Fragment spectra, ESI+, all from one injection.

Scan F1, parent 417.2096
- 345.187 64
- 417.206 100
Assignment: Ion C18H34NaO9+, likely [M+Na]+ of C18H34O9; structure open. (p = 0.88). tR 5.7 min.
Ranked candidates for C18H34O9 [M+Na]+: 18% C=CCOCCOCCOCCOCCOCCOCCOCCC(=O)O; 82% none of these

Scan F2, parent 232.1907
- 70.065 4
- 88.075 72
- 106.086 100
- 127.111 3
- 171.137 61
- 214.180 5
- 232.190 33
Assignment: [M+H]+ of C12H25NO3, probably N,N-bis(2-hydroxyethyl)octanamide, CCCCCCCC(=O)N(CCO)CCO. Class: Fatty Acyls. (p = 0.78). tR 5.7 min.
Ranked candidates for C12H25NO3 [M+H]+: 78% N,N-bis(2-hydroxyethyl)octanamide, CCCCCCCC(=O)N(CCO)CCO; 22% none of these

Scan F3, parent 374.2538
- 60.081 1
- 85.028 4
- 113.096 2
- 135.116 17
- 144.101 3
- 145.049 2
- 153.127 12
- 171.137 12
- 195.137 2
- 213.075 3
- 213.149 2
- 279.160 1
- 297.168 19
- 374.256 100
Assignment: Fragments with one fitting formula: 171.137 C10H19O2+, 153.127 C10H17O+, 135.116 C10H15+. Ranked ion formulas (unconfirmed): C19H36NO6+, score 0.78. tR 5.7 min.

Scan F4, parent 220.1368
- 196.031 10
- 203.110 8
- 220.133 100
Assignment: Neutral losses: NH3 to 203.110. Ion formula probably C10H22NO2S+. This scan alone may not settle the call. tR 5.5 min.

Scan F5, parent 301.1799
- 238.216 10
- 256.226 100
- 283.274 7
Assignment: Ion formula probably C19H25O3+. This scan alone may not settle the call. tR 5.6 min.

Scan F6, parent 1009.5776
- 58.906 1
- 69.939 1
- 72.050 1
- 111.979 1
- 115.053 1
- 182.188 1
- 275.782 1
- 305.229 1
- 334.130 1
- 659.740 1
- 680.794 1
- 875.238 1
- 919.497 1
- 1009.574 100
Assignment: Ion formula probably C44H90NaO23+. This ion alone may not settle the call. tR 5.1 min.

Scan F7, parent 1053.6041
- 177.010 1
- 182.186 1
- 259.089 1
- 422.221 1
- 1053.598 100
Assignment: Ion formula probably C46H94NaO24+. This ion alone may not settle the call. tR 5.2 min.

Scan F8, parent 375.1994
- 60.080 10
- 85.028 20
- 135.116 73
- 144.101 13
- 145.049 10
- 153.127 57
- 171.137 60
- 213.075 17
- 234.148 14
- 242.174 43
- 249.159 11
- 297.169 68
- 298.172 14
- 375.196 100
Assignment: Fragments with one fitting formula: 171.137 C10H19O2+, 153.127 C10H17O+, 135.116 C10H15+. tR 5.6 min.

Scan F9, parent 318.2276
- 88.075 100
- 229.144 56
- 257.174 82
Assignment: Ion formula probably C16H32NO5+. (p = 0.62). tR 5.5 min.

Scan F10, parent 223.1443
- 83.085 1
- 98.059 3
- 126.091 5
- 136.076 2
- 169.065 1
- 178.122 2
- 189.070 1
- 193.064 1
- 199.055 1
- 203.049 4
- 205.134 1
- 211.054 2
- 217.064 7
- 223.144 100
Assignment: Neutral losses: CH3NO to 178.122. Ion formula probably C12H19N2O2+. The call may need more than this one scan. tR 5.3 min.

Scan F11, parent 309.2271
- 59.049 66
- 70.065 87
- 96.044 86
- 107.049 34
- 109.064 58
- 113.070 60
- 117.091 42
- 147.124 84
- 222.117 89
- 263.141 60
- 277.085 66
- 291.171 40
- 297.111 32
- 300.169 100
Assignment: Fragments with one fitting formula: 147.124 C5H15N4O+, 96.044 C5H6NO+, 70.065 C4H8N+. tR 5.1 min.

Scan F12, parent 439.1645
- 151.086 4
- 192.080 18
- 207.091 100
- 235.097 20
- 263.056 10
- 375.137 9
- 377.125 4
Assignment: [M+H]+ of C22H23ClN6O2; a weak lead is CC(O)CCc1nc(Cl)c(CO)n1Cc1ccc(-c2ccccc2-c2nn[nH]n2)cc1 or something close to it. (p = 0.52). tR 5.3 min.
Ranked candidates for C22H23ClN6O2 [M+H]+: 41% CC(O)CCc1nc(Cl)c(CO)n1Cc1ccc(-c2ccccc2-c2nn[nH]n2)cc1; 6% CCCC(O)c1nc(Cl)c(CO)n1Cc1ccc(-c2ccccc2-c2nn[nH]n2)cc1; 53% none of these

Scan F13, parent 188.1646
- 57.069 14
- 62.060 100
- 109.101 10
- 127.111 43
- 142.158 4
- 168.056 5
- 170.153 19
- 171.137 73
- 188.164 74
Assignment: Neutral losses: NH3 to 171.137, H2O to 170.153. [M+H]+ of C10H21NO2; best candidate, uncertain: NAE 8:0, CCCCCCCC(=O)NCCO. Class: Organonitrogen compounds. (p = 0.53). tR 5.7 min.
Ranked candidates for C10H21NO2 [M+H]+: 53% NAE 8:0, CCCCCCCC(=O)NCCO; 3% 2-aminoethyl octanoate, CCCCCCCC(=O)OCCN (in silico); 44% none of these

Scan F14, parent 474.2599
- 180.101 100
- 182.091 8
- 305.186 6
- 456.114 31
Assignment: Ion formula probably C25H36N3O6+. (p = 0.81). tR 5.5 min.

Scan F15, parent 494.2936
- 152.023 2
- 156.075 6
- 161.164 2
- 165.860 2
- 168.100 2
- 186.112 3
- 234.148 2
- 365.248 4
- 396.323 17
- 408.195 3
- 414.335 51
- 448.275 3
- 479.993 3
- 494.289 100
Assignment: Neutral losses: SO3 to 414.335. Ion formula probably C27H44NO5S+. This scan alone may not settle the call. (p = 0.81). tR 5.7 min.

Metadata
Source given for the study: environmental samples
Instrument: LTQ Orbitrap Elite
Latitude and longitude as deposited: 32.55 N, 117.08 W
Method: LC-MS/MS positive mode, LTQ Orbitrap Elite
Material: seawater or river water
Extract: PPL solid-phase extraction
Setting: river water (Tijuana River)
Site: Tijuana River
Study: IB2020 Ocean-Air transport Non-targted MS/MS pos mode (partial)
